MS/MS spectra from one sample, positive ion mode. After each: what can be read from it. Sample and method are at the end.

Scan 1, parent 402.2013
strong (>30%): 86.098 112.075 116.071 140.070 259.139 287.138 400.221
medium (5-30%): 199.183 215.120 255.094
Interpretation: Ion formula probably C21H28N3O5+. Retention 3.5 min.

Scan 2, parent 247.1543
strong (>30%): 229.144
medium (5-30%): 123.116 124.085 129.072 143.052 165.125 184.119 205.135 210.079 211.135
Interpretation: Ion formula probably C12H23O5+. A better scan would help confirm this. Much of the strong signal is not assigned to this ion. Retention 3.6 min.

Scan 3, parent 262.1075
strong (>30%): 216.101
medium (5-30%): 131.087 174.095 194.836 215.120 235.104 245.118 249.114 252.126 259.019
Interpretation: Composition C14H16NO4+; not identified further. A better scan would help confirm this. (p = 0.93). Retention 3.7 min.
Peaks:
  216.101 = C13H14NO2+ (loss of CH2O2)

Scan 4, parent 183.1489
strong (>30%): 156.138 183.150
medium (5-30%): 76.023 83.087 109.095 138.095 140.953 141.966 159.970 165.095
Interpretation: Composition C10H19N2O+; not identified further. A better scan would help confirm this. Retention 3.6 min.

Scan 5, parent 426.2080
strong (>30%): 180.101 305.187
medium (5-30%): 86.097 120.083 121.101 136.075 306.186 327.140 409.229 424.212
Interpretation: Low-mass fragments fit 121.101 C9H13+, 86.097 C5H12N+. No formula scored well. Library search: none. Retention 3.6 min.

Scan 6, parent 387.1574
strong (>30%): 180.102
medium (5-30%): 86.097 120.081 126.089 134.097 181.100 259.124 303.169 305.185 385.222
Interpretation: Ion formula probably C17H27N2O6S+. (p = 0.57). Retention 3.5 min.
Candidates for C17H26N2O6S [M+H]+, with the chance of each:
  0.15 Cc1ccc(S(=O)(=O)NCC2OC(CO)C(O)C2N2CCOCC2)cc1
  0.06 Cc1ccc(S(=O)(=O)NCC2OC(CC(=O)NC(C)C)C(O)C2O)cc1
  0.04 CC(C)OCCS(=O)(=O)NCC(=O)N(C)C(Cc1ccccc1)C(=O)O
  0.75 not listed
Peaks:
  86.097 = C5H12N+
  120.081 = C8H10N+
  134.097 = C9H12N+
  180.102 = C10H14NO2+
  303.169 = C17H23N2O3+ (loss of H4O3S)
  305.185 = C17H25N2O3+ (loss of H2O3S)

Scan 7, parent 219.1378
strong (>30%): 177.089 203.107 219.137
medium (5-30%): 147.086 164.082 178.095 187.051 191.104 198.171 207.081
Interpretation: Composition C14H19O2+; not identified further. A better scan would help confirm this. Retention 3.4 min.

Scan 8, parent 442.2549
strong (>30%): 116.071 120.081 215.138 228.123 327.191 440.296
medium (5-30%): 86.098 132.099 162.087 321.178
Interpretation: Composition C21H36N3O7+; not identified further. Class: Carboxylic acids and derivatives. A better scan would help confirm this. (p = 0.90). Retention 3.6 min.
Peaks:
  116.071 = C5H10NO2+
  120.081 = C8H10N+
  162.087 = C5H12N3O3+
  228.123 = C11H18NO4+
  327.191 = C16H27N2O5+

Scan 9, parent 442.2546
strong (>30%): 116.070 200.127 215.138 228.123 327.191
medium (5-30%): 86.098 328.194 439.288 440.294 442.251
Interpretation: [M+H]+ of C21H35N3O7; a weak lead is COC(=O)CCC(=O)NC(CC(C)C)C(=O)NC(C(=O)N1CCCC1C(=O)O)C(C)C or something close to it. Class: Carboxylic acids and derivatives. (p = 0.52). Retention 3.5 min.
Candidates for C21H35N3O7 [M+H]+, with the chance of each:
  0.11 COC(=O)CCC(=O)NC(CC(C)C)C(=O)NC(C(=O)N1CCCC1C(=O)O)C(C)C
  0.03 CC(C)CC(NC(=O)CCCC(=O)O)C(=O)NC(C(=O)N1CCCC1C(=O)O)C(C)C (in silico)
  0.86 not listed
Peaks:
  116.070 = C5H10NO2+
  200.127 = C10H18NO3+
  215.138 = C10H19N2O3+
  228.123 = C11H18NO4+
  327.191 = C16H27N2O5+
  442.251 = C21H36N3O7+ (precursor)

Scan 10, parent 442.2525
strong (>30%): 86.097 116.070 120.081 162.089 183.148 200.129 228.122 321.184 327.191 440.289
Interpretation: [M+H]+ of C21H35N3O7; a weak lead is COC(=O)CCC(=O)NC(CC(C)C)C(=O)NC(C(=O)N1CCCC1C(=O)O)C(C)C or something close to it. Class: Carboxylic acids and derivatives. A better scan would help confirm this. (p = 0.51). Retention 3.6 min.
Candidates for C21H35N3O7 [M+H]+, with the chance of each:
  0.09 COC(=O)CCC(=O)NC(CC(C)C)C(=O)NC(C(=O)N1CCCC1C(=O)O)C(C)C
  0.03 CC(C)CC(NC(=O)CCCC(=O)O)C(=O)NC(C(=O)N1CCCC1C(=O)O)C(C)C (in silico)
  0.88 not listed
Peaks:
  86.097 = C5H12N+
  116.070 = C5H10NO2+
  120.081 = C8H10N+
  200.129 = C10H18NO3+
  228.122 = C11H18NO4+
  321.184 = C20H23N3O+•
  327.191 = C16H27N2O5+

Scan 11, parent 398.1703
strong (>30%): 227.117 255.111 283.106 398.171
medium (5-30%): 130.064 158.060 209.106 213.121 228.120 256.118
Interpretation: Likely formula C21H23N3O5 ([M+H]+, ion C21H24N3O5+). (p = 0.83). Retention 3.7 min.
Candidates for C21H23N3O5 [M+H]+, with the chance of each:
  0.21 O=C(Cc1c[nH]c2ccccc12)C(=O)N1CCCC1C(=O)N1CCCC1C(=O)O (in silico)
  0.79 not listed
Peaks:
  158.060 = C10H8NO+
  209.106 = C14H13N2+
  227.117 = C14H15N2O+
  255.111 = C12H17NO5+•
  256.118 = C12H18NO5+
  283.106 = C16H15N2O3+
  398.171 = C21H24N3O5+ (precursor)

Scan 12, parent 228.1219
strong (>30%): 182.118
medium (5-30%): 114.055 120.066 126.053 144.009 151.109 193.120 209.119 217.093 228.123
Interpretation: Likely formula C11H17NO4 ([M+H]+, ion C11H18NO4+). Class: Carboxylic acids and derivatives. A better scan would help confirm this. (p = 0.82). Retention 3.5 min.
Candidates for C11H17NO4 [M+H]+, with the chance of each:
  0.12 2-(2,6-dioxopiperidin-1-yl)-4-methylpentanoic acid, CC(C)CC(C(=O)O)N1C(=O)CCCC1=O
  0.11 2-(2,6-dioxopiperidin-1-yl)-3-methylpentanoic acid, CCC(C)C(C(=O)O)N1C(=O)CCCC1=O
  0.06 2-(2,6-dioxopiperidin-1-yl)hexanoic acid, CCCCC(C(=O)O)N1C(=O)CCCC1=O
  0.71 not listed
Peaks:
  114.055 = C5H8NO2+
  120.066 = C4H10NO3+
  182.118 = C10H16NO2+ (loss of CH2O2)
  228.123 = C11H18NO4+ (precursor)

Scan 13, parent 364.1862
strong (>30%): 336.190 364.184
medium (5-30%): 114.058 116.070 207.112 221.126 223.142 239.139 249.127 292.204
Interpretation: Composition C18H26N3O5+; not identified further. A better scan would help confirm this. (p = 0.90). Retention 3.7 min.
Peaks:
  116.070 = C5H10NO2+
  207.112 = C11H15N2O2+
  239.139 = C12H19N2O3+
  249.127 = C16H15N3+•
  292.204 = C16H26N3O2+ (loss of C2O3)
  336.190 = C17H26N3O4+ (loss of CO)
  364.184 = C18H26N3O5+ (precursor)

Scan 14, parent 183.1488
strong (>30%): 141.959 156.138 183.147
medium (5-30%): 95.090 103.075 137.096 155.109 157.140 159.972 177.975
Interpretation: Losses from the precursor: HCN to 156.138. Low-mass fragments fit 137.096 C9H13O+. No formula scored well. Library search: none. Retention 3.6 min.

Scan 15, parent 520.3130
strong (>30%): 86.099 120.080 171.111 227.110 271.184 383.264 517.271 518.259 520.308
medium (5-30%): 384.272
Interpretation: Low-mass fragments fit 120.080 C8H10N+. Commonly read as 120.080 (phenylalanine immonium), though other structures fit. No formula scored well. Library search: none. Retention 3.4 min.

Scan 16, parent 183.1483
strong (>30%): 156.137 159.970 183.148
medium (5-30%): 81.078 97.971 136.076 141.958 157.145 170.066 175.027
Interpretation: Composition C10H19N2O+; not identified further. A better scan would help confirm this. Retention 3.6 min.

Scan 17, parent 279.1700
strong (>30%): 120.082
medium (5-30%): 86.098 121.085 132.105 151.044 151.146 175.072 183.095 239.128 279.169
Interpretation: Likely formula C15H22N2O3 ([M+H]+, ion C15H23N2O3+). Class: Carboxylic acids and derivatives. (p = 0.80). Retention 3.5 min.
Peaks:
  120.082 = C8H10N+
  279.169 = C15H23N2O3+ (precursor)

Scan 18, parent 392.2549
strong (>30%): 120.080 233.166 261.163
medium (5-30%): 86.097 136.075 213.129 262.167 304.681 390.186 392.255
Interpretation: Likely formula C21H33N3O4 ([M+H]+, ion C21H34N3O4+). A better scan would help confirm this. (p = 0.77). Retention 3.7 min.
Candidates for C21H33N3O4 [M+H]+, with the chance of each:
  0.07 Phe-Ile-Leu, CCC(C)C(NC(=O)C(N)Cc1ccccc1)C(=O)NC(CC(C)C)C(=O)O
  0.07 Leu-Phe-Leu, CC(C)CC(N)C(=O)NC(Cc1ccccc1)C(=O)NC(CC(C)C)C(=O)O
  0.07 Phe-Leu-Leu, CC(C)CC(NC(=O)C(CC(C)C)NC(=O)C(N)Cc1ccccc1)C(=O)O
  0.04 Phe-Leu-Ile, CCC(C)C(NC(=O)C(CC(C)C)NC(=O)C(N)Cc1ccccc1)C(=O)O
  0.03 Phe-Ile-Ile, CCC(C)C(NC(=O)C(NC(=O)C(N)Cc1ccccc1)C(C)CC)C(=O)O
  0.72 not listed
Peaks:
  86.097 = C5H12N+
  120.080 = C8H10N+
  136.075 = C8H10NO+
  213.129 = C15H17O+
  233.166 = C14H21N2O+
  261.163 = C20H21+
  392.255 = C21H34N3O4+ (precursor)

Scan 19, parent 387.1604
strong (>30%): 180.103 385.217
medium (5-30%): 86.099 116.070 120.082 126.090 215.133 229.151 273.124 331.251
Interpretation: Low-mass fragments fit 116.070 C5H10NO2+. No formula scored well. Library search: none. Retention 3.6 min.

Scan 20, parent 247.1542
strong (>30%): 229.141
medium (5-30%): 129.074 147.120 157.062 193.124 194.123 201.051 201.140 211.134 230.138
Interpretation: Ion formula probably C12H23O5+. A better scan would help confirm this. Retention 3.6 min.

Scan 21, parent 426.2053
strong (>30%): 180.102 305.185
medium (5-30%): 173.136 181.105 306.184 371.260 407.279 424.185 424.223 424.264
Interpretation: Ion formula probably C20H32N3O5S+. (p = 0.57). Retention 3.6 min.
Peaks:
  173.136 = C10H21S+
  180.102 = C10H14NO2+
  305.185 = C17H25N2O3+
  306.184 = C13H28N3O3S+

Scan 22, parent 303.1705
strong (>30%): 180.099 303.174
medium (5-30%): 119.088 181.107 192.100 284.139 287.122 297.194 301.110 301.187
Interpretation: Ion formula probably C17H23N2O3+. A better scan would help confirm this. Much of the strong signal is not assigned to this ion. Retention 3.5 min.

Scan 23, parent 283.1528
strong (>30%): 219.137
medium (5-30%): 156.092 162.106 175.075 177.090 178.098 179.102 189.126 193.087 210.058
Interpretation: Likely formula C15H22O5 ([M+H]+, ion C15H23O5+). (p = 0.78). Retention 3.4 min.
Candidates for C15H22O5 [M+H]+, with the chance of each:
  0.35 artemisinin, CC1CCC2C(C)C(=O)OC3OC4(C)CCC1C32OO4
  0.65 not listed
Peaks:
  178.098 = C11H14O2+•
  193.087 = C11H13O3+ (loss of C4H10O2)
  219.137 = C14H19O2+ (loss of CH2O2 + H2O)

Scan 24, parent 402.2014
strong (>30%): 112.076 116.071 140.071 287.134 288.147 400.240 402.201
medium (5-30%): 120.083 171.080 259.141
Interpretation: Likely formula C21H27N3O5 ([M+H]+, ion C21H28N3O5+). Retention 3.5 min.

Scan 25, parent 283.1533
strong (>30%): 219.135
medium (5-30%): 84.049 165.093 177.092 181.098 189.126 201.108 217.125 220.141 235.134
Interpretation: Ion formula probably C15H23O5+. Much of the strong signal is not assigned to this ion. Retention 3.5 min.

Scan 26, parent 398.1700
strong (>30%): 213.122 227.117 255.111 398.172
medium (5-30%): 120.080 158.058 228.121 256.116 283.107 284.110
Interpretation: Likely formula C21H23N3O5 ([M+H]+, ion C21H24N3O5+). (p = 0.83). Retention 3.7 min.
Candidates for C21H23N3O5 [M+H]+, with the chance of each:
  0.21 O=C(Cc1c[nH]c2ccccc12)C(=O)N1CCCC1C(=O)N1CCCC1C(=O)O (in silico)
  0.79 not listed
Peaks:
  120.080 = C8H10N+
  213.122 = C10H17N2O3+
  227.117 = C14H15N2O+
  255.111 = C15H15N2O2+
  283.107 = C16H15N2O3+
  398.172 = C21H24N3O5+ (precursor)

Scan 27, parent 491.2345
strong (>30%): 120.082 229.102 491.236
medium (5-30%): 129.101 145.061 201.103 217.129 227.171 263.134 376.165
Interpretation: Ion formula probably C24H35N4O5S+. A better scan would help confirm this. (p = 0.74). Retention 3.5 min.
Peaks:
  145.061 = C5H9N2O3+
  201.103 = C12H13N2O+
  217.129 = C8H17N4O3+
  229.102 = C18H13+
  376.165 = C22H22N3O3+
  491.236 = C24H35N4O5S+ (precursor)

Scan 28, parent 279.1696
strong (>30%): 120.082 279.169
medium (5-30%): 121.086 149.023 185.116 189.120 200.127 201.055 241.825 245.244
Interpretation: Ion formula probably C15H23N2O3+. Retention 3.5 min.

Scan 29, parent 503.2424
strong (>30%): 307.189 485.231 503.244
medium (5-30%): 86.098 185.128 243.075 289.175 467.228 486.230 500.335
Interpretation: No formula scored well. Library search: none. Retention 3.4 min.

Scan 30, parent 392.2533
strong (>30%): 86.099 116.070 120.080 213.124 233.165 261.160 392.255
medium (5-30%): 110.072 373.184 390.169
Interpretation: Ion formula probably C21H34N3O4+. Retention 3.6 min.

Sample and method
Organism or sample type: Mus musculus
Mass spectrometer: maXis
Preparation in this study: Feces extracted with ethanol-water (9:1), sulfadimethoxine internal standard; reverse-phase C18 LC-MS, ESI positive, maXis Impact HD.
Sample: treatment: high-fat diet; time: 6 months; genotype: Iga knockout; strain: C57Bl/6; method: reverse phase C18, ESI positive, maXis Impact HD; material: feces; antibiotics: none; extract: ethanol-water (9:1); health: T1d, NASH driven HCC, no IgA
Dataset: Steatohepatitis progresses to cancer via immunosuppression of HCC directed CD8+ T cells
Tags: Steatohepatitis, cancer, immunosuppression, NASH, NAFLD, HCC
Accession: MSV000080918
